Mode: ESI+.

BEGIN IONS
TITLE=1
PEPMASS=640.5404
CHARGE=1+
640.5358 100 precursor
623.5126 87 C34H71O9+ loss of NH3
89.0587 38
313.2751 34 C19H37O3+
245.2261 33 C18H29+
624.5026 32 C33H70NO9+ loss of CH4
69.0355 28
110.0683 22
357.3308 20
257.1852 20
73.0630 13
371.2333 13
337.2718 12 C21H37O3+
177.1117 11
END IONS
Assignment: Ion formula probably C34H74NO9+. Estimated probability 0.70. tR 304 s.

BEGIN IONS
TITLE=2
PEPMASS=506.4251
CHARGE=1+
151.0754 100 C9H11O2+
72.0436 79 C3H6NO+
488.4090 72 C31H54NO3+ loss of H2O
489.4120 68
165.0881 65
189.0273 36
147.0666 32 C9H9NO+•
282.0548 32
205.1226 30 C13H17O2+
210.1113 29 C11H16NO3+
393.1861 28
181.0831 26
167.0717 25 C12H9N+•
401.9713 24
END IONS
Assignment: Ion formula probably C31H56NO4+. Estimated probability 0.57. tR 305 s.

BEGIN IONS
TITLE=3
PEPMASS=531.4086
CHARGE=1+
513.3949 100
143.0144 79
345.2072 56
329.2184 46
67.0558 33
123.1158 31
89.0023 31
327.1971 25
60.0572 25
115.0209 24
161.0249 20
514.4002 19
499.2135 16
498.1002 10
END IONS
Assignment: Ion formula probably C33H55O5+. tR 308 s.

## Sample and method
Acquired on: 6560 Q-TOF LC/MS
Study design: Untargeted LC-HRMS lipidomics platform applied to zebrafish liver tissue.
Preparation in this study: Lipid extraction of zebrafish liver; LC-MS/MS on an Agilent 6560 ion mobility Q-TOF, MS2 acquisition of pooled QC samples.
Sample: run type: pooled QC
Data set: Lipidomics of zebrafish liver tissues
